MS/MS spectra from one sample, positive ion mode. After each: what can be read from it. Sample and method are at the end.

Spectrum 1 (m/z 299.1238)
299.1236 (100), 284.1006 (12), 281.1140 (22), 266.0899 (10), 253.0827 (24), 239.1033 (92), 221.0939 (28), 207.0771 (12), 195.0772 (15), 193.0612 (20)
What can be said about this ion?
No formula scored well. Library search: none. Retention time: 251 s.

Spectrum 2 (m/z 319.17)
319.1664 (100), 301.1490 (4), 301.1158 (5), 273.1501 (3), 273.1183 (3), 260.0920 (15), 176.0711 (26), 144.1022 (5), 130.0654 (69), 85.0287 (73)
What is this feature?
By mass alone: 144.1022 C7H14NO2+, 130.0654 C9H8N+, 85.0287 C4H5O2+. Possible markers: 130.0654 (indole methylene). No formula scored well. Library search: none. Retention time: 255 s.

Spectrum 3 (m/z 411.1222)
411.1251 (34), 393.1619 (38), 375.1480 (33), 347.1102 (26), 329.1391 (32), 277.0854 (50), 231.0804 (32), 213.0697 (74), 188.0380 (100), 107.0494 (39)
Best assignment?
By mass alone: 107.0494 C7H7O+. No formula scored well. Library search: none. Retention time: 259 s.

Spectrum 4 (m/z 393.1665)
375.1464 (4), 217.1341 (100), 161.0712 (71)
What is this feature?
No formula scored well. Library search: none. Retention time: 263 s.

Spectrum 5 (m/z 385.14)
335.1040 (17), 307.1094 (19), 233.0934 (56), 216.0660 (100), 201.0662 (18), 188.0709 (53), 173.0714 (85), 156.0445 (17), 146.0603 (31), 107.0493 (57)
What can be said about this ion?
By mass alone: 107.0493 C7H7O+. No formula scored well. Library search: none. Retention time: 264 s.

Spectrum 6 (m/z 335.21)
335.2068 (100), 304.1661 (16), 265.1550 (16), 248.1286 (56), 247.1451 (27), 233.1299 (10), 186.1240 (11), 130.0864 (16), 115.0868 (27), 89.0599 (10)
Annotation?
By mass alone: 130.0864 C6H12NO2+, 115.0868 C5H11N2O+, 89.0599 C4H9O2+. Possible markers: 89.0599 (polyethylene glycol unit). No formula scored well. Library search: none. Retention time: 264 s.

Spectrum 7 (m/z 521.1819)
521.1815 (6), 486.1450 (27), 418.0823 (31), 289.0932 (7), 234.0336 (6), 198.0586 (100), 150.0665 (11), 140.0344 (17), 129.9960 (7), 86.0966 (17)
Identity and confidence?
By mass alone: 140.0344 C6H6NO3+, 86.0966 C5H12N+. Possible markers: 86.0966 (leucine or isoleucine immonium). No formula scored well. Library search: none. Retention time: 265 s.

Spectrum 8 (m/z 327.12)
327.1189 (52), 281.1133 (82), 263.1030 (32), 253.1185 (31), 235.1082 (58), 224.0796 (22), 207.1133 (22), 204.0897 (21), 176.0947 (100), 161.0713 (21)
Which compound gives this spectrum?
No formula scored well. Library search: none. Retention time: 266 s.

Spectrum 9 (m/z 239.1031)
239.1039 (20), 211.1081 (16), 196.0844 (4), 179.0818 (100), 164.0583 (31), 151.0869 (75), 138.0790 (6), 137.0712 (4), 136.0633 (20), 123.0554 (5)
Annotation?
By mass alone: 151.0869 C8H11N2O+. No formula scored well. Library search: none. Retention time: 273 s.

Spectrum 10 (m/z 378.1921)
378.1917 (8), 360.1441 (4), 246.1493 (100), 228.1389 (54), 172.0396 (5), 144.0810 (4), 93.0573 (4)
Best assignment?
No formula scored well. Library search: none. Retention time: 273 s.

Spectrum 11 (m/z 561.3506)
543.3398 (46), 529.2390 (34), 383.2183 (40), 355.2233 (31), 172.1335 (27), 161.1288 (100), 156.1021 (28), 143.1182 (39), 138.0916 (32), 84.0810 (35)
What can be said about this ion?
By mass alone: 172.1335 C9H18NO2+, 161.1288 C7H17N2O2+, 156.1021 C8H14NO2+, 143.1182 C7H15N2O+, 138.0916 C8H12NO+, 84.0810 C5H10N+. Possible markers: 84.0810 (lysine or pipecolate immonium). No formula scored well. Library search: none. Retention time: 278 s.

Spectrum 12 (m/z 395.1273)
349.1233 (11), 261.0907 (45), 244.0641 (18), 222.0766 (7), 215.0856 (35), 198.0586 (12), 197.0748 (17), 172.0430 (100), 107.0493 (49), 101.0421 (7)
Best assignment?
By mass alone: 107.0493 C7H7O+. No formula scored well. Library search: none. Retention time: 288 s.

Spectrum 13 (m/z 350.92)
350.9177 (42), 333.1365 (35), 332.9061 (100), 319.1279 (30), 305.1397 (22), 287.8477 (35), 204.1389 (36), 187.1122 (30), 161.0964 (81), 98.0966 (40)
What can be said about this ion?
By mass alone: 98.0966 C6H12N+. No formula scored well. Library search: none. Retention time: 288 s.

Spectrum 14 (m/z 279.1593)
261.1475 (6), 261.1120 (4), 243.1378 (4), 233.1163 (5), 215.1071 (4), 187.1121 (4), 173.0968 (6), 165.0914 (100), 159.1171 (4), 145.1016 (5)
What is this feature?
By mass alone: 145.1016 C11H13+. No formula scored well. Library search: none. Retention time: 291 s.

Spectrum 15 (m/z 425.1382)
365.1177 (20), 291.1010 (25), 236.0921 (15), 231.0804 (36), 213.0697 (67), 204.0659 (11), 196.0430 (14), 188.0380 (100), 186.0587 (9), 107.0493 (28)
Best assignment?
Possibly a dimer of the ion at 213.0697. By mass alone: 107.0493 C7H7O+. No formula scored well. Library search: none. Retention time: 301 s.

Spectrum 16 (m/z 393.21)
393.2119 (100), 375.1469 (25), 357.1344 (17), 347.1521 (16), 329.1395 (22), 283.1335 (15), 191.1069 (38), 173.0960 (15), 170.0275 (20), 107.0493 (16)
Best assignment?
By mass alone: 107.0493 C7H7O+. No formula scored well. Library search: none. Retention time: 301 s.

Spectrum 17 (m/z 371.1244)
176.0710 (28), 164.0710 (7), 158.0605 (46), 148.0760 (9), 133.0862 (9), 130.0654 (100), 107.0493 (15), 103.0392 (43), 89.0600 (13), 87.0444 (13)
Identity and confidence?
By mass alone: 133.0862 C6H13O3+, 130.0654 C9H8N+, 107.0493 C7H7O+, 103.0392 C4H7O3+, 89.0600 C4H9O2+, 87.0444 C4H7O2+. Possible markers: 130.0654 (indole methylene). No formula scored well. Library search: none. Retention time: 302 s.

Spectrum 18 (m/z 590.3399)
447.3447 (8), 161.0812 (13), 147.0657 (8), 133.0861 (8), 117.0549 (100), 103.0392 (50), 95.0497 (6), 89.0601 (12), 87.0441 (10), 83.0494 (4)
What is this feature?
By mass alone: 161.0812 C7H13O4+, 147.0657 C6H11O4+, 133.0861 C6H13O3+, 117.0549 C5H9O3+, 103.0392 C4H7O3+, 95.0497 C6H7O+, 89.0601 C4H9O2+, 87.0441 C4H7O2+. No formula scored well. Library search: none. Retention time: 304 s.

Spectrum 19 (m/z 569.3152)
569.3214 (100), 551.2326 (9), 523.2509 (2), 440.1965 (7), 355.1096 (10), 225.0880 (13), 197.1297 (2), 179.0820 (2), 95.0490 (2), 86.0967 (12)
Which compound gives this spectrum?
By mass alone: 95.0490 C6H7O+, 86.0967 C5H12N+. Possible markers: 86.0967 (leucine or isoleucine immonium). No formula scored well. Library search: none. Retention time: 306 s.

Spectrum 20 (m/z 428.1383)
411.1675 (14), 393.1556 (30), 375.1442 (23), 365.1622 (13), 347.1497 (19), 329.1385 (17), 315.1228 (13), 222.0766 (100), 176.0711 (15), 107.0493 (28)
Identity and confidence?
By mass alone: 107.0493 C7H7O+. No formula scored well. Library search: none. Retention time: 312 s.

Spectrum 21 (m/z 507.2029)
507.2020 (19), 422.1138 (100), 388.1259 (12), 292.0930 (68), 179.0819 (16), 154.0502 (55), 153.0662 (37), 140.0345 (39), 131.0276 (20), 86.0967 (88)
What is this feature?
By mass alone: 154.0502 C7H8NO3+, 153.0662 C7H9N2O2+, 140.0345 C6H6NO3+, 86.0967 C5H12N+. Possible markers: 86.0967 (leucine or isoleucine immonium). No formula scored well. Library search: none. Retention time: 316 s.

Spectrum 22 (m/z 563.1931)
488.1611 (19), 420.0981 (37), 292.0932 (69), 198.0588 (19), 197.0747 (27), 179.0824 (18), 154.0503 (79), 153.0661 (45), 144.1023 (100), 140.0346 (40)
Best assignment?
By mass alone: 154.0503 C7H8NO3+, 153.0661 C7H9N2O2+, 144.1023 C7H14NO2+, 140.0346 C6H6NO3+. No formula scored well. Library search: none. Retention time: 317 s.

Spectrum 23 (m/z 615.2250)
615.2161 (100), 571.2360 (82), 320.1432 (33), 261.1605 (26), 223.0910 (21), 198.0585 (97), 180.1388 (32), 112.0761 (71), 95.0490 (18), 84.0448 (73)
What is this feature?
By mass alone: 112.0761 C6H10NO+, 95.0490 C6H7O+, 84.0448 C4H6NO+. Possible markers: 84.0448 (glutamate or glutamine fragment). No formula scored well. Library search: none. Retention time: 317 s.

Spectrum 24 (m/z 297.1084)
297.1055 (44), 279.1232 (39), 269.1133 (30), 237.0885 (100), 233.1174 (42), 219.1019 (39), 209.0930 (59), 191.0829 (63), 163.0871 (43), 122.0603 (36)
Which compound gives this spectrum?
By mass alone: 122.0603 C7H8NO+. No formula scored well. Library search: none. Retention time: 321 s.

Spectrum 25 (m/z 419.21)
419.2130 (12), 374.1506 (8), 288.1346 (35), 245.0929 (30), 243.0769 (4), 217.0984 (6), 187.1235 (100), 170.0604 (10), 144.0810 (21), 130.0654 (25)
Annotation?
By mass alone: 144.0810 C10H10N+, 130.0654 C9H8N+. Possible markers: 130.0654 (indole methylene). No formula scored well. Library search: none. Retention time: 324 s.

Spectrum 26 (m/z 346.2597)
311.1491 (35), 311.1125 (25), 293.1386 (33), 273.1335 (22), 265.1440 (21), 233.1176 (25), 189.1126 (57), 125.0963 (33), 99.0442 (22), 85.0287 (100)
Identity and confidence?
By mass alone: 125.0963 C8H13O+, 99.0442 C5H7O2+, 85.0287 C4H5O2+. No formula scored well. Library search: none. Retention time: 327 s.

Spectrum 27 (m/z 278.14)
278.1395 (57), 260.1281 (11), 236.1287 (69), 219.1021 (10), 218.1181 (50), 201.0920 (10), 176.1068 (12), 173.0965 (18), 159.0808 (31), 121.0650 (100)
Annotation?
By mass alone: 121.0650 C8H9O+. No formula scored well. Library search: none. Retention time: 329 s.

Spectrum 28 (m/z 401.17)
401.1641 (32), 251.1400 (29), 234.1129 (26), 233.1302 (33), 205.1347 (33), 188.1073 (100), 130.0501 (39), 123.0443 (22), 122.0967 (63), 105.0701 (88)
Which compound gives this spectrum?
By mass alone: 130.0501 C5H8NO3+, 123.0443 C7H7O2+, 122.0967 C8H12N+, 105.0701 C8H9+. No formula scored well. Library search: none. Retention time: 331 s.

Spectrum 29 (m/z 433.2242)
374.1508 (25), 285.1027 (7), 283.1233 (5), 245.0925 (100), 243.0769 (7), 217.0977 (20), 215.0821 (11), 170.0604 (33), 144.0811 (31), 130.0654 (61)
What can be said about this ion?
By mass alone: 144.0811 C10H10N+, 130.0654 C9H8N+. Possible markers: 130.0654 (indole methylene). No formula scored well. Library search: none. Retention time: 336 s.

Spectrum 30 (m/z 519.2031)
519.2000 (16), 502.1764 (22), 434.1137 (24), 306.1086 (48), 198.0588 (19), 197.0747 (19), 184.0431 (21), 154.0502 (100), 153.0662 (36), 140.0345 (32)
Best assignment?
By mass alone: 154.0502 C7H8NO3+, 153.0662 C7H9N2O2+, 140.0345 C6H6NO3+. No formula scored well. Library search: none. Retention time: 336 s.

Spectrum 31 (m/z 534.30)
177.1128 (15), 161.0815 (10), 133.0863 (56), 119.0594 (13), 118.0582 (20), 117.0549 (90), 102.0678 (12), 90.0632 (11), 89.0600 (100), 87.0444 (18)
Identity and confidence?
By mass alone: 133.0863 C6H13O3+, 117.0549 C5H9O3+, 89.0600 C4H9O2+, 87.0444 C4H7O2+. Possible markers: 133.0863 (polyethylene glycol unit), 89.0600 (polyethylene glycol unit). No formula scored well. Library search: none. Retention time: 338 s.

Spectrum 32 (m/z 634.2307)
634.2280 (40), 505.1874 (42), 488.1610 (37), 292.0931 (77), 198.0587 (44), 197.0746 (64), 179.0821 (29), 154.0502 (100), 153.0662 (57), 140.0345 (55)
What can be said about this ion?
By mass alone: 154.0502 C7H8NO3+, 153.0662 C7H9N2O2+, 140.0345 C6H6NO3+. No formula scored well. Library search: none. Retention time: 339 s.

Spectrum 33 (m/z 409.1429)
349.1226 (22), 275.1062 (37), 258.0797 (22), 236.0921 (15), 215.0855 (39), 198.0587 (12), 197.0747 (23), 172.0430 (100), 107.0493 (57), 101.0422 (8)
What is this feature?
By mass alone: 107.0493 C7H7O+. No formula scored well. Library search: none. Retention time: 339 s.

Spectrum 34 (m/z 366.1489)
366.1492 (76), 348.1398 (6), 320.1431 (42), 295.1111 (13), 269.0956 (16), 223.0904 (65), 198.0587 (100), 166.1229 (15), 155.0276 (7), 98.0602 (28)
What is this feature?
By mass alone: 166.1229 C10H16NO+, 98.0602 C5H8NO+. No formula scored well. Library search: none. Retention time: 344 s.

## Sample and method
Source given for the study: environmental samples
MS platform: Q Exactive
Extract: solid-phase extraction (PPL)
Material: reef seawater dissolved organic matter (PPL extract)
Setting: coral reef, Moorea
Data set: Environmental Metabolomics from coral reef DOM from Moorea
